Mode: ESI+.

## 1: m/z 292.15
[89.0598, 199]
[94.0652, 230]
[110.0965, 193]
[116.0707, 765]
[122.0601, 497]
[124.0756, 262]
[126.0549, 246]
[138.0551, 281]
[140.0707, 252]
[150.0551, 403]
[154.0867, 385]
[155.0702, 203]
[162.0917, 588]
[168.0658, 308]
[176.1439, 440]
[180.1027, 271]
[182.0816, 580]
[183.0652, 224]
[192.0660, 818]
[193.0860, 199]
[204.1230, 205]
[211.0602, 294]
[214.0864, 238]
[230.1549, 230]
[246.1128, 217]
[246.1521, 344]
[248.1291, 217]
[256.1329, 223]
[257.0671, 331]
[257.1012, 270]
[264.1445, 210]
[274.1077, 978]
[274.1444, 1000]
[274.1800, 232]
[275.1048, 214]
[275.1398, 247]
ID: Low-mass fragments fit 155.0702 C8H11O3+, 154.0867 C8H12NO2+, 140.0707 C7H10NO2+, 126.0549 C6H8NO2+, 124.0756 C7H10NO+, 122.0601 C7H8NO+, 116.0707 C5H10NO2+, 94.0652 C6H8N+, 89.0598 C4H9O2+. Possible markers: 89.0598 (polyethylene glycol unit). No formula scored well. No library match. Observed at 135 s.

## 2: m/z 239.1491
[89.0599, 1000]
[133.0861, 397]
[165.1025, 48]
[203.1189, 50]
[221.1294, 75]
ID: Low-mass fragments fit 133.0861 C6H13O3+, 89.0599 C4H9O2+. Possible markers: 133.0861 (polyethylene glycol unit), 89.0599 (polyethylene glycol unit). No formula scored well. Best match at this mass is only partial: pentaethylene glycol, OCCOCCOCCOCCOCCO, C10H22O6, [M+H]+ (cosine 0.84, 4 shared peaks). Observed at 137 s.

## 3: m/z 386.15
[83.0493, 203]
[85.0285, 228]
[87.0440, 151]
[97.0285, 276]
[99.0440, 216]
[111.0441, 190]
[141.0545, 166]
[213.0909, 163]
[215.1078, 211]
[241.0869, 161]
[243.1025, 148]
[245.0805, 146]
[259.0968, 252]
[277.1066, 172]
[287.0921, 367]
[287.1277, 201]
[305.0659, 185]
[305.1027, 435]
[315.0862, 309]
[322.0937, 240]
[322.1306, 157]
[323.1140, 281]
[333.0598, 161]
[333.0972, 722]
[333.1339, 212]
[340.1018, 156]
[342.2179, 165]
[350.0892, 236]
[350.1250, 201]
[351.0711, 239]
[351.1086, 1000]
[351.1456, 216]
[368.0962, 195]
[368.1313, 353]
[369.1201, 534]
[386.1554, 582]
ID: Probably not a sample metabolite as such: calcium adduct ion, CaC16H28NO7+. Confidence 0.64. Observed at 137 s.

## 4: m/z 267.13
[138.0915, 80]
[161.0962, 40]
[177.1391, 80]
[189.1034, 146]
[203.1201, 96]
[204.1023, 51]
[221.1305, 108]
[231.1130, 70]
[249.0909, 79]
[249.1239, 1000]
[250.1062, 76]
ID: Probably not a sample metabolite as such: calcium adduct ion, CaC10H27O3S+. Confidence 0.51. Observed at 138 s.

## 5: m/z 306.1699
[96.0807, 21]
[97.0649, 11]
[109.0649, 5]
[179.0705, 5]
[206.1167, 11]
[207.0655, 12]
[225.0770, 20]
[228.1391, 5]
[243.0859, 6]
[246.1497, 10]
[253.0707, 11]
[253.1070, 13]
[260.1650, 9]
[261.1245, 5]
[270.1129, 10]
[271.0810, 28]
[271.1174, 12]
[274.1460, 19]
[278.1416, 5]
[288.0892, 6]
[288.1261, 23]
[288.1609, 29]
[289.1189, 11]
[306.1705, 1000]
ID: Low-mass fragments fit 109.0649 C7H9O+, 97.0649 C6H9O+, 96.0807 C6H10N+. No formula scored well. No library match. Observed at 138 s.

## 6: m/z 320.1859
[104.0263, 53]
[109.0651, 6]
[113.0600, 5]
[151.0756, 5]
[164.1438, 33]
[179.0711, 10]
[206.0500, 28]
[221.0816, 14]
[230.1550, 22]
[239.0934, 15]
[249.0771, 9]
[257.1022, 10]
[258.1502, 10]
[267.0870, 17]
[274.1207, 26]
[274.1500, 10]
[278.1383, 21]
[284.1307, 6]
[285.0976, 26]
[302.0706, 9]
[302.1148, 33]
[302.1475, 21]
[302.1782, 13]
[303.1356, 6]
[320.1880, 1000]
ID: Low-mass fragments fit 164.1438 C11H18N+, 151.0756 C9H11O2+, 113.0600 C6H9O2+, 109.0651 C7H9O+. No formula scored well. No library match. Observed at 139 s.

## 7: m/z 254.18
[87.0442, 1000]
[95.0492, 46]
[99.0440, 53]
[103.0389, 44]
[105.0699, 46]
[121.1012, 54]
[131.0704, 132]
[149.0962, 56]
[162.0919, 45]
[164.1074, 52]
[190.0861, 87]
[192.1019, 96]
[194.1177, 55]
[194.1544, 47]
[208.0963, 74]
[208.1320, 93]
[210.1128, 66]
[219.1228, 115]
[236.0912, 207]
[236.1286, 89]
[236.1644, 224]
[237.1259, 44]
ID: No formula scored well. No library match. Observed at 140 s.

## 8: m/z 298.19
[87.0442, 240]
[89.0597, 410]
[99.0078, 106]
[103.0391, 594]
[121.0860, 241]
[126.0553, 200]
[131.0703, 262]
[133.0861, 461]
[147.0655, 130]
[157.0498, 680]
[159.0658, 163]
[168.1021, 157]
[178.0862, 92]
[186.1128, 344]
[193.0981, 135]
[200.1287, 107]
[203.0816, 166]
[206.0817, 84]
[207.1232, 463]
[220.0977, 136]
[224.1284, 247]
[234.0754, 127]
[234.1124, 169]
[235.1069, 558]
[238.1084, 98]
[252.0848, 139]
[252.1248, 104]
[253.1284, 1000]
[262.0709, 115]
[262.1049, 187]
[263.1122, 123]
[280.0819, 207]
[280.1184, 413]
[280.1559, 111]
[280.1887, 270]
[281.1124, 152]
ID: Low-mass fragments fit 133.0861 C6H13O3+, 121.0860 C5H13O3+, 89.0597 C4H9O2+, 87.0442 C4H7O2+. Possible markers: 133.0861 (polyethylene glycol unit), 89.0597 (polyethylene glycol unit). No formula scored well. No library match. Observed at 144 s.

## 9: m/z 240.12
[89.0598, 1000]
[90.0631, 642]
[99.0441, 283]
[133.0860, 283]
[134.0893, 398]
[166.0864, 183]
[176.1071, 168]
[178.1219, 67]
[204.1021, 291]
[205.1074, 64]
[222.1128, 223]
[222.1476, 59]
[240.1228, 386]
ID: Low-mass fragments fit 166.0864 C9H12NO2+, 133.0860 C6H13O3+, 99.0441 C5H7O2+, 89.0598 C4H9O2+. Possible markers: 133.0860 (polyethylene glycol unit), 89.0598 (polyethylene glycol unit). No formula scored well. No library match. Observed at 144 s.

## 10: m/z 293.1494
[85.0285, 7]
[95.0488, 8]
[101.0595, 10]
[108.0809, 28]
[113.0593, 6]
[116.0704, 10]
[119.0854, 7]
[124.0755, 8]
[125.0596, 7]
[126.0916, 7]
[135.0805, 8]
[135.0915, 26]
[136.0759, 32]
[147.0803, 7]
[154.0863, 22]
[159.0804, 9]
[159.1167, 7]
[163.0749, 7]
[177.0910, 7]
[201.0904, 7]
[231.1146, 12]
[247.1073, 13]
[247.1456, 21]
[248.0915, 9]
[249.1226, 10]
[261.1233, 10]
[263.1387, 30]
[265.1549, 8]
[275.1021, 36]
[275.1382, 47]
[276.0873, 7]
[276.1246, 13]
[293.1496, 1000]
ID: Low-mass fragments fit 159.1167 C12H15+, 154.0863 C8H12NO2+, 147.0803 C10H11O+, 136.0759 C8H10NO+, 135.0915 C8H11N2+, 135.0805 C9H11O+, 126.0916 C7H12NO+, 125.0596 C7H9O2+, 124.0755 C7H10NO+, 119.0854 C9H11+, 116.0704 C5H10NO2+, 108.0809 C7H10N+, 101.0595 C5H9O2+, 95.0488 C6H7O+, 85.0285 C4H5O2+. Possible markers: 136.0759 (tyrosine immonium). No formula scored well. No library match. Observed at 144 s.

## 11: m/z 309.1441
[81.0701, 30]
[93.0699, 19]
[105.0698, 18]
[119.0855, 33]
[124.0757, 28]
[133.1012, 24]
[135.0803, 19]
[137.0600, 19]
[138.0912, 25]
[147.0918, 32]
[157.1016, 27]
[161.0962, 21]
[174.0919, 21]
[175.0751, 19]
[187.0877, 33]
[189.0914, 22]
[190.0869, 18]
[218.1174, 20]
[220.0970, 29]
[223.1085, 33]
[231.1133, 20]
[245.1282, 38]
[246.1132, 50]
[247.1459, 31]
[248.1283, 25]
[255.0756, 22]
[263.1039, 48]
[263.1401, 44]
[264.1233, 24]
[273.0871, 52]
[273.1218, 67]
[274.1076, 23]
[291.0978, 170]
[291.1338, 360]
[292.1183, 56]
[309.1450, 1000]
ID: Low-mass fragments fit 157.1016 C12H13+, 147.0918 C9H11N2+, 138.0912 C8H12NO+, 137.0600 C8H9O2+, 135.0803 C9H11O+, 133.1012 C10H13+, 124.0757 C7H10NO+, 119.0855 C9H11+, 93.0699 C7H9+, 81.0701 C6H9+. No formula scored well. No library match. Observed at 145 s.

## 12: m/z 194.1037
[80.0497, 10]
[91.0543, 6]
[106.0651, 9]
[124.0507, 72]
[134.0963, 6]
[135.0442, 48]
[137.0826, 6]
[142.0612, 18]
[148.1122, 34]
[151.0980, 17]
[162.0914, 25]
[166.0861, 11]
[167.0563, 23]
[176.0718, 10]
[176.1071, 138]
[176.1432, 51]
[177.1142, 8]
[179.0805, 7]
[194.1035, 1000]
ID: Low-mass fragments fit 151.0980 C7H11N4+, 148.1122 C10H14N+, 124.0507 C5H6N3O+. No formula scored well. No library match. Observed at 145 s.

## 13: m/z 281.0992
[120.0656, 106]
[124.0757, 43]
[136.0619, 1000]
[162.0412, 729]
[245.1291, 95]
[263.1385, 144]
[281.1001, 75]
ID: Low-mass fragments fit 162.0412 C6H4N5O+, 136.0619 C5H6N5+, 120.0656 C4H10NO3+. Possible markers: 136.0619 (protonated adenine). No formula scored well. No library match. Observed at 145 s.

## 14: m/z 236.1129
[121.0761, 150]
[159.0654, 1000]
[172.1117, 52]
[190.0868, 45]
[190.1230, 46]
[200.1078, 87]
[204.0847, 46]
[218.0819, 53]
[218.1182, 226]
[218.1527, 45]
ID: Low-mass fragments fit 159.0654 C7H11O4+, 121.0761 C7H9N2+. No formula scored well. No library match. Observed at 146 s.

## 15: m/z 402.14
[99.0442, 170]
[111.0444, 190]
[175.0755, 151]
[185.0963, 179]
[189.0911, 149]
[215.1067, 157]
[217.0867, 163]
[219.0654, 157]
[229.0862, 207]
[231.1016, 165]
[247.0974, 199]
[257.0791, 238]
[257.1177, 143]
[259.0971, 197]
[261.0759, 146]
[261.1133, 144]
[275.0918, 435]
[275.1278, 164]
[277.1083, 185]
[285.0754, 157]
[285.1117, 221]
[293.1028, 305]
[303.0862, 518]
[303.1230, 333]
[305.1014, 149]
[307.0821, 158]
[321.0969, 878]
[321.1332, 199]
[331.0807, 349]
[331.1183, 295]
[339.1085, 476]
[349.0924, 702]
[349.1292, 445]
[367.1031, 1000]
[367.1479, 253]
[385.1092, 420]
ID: Low-mass fragments fit 111.0444 C6H7O2+, 99.0442 C5H7O2+. No formula scored well. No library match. Observed at 146 s.

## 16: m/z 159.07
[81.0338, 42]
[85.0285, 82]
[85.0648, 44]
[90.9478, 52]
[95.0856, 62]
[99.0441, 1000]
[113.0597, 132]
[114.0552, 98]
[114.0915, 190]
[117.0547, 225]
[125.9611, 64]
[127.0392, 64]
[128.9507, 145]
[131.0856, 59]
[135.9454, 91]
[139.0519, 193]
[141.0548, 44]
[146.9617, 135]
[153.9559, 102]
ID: Likely inorganic or metal-containing ion. This scan alone may not settle the call. Confidence 0.78. Observed at 146 s.

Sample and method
Source given for the study: environmental samples
Mass spectrometer: Q Exactive
Preparation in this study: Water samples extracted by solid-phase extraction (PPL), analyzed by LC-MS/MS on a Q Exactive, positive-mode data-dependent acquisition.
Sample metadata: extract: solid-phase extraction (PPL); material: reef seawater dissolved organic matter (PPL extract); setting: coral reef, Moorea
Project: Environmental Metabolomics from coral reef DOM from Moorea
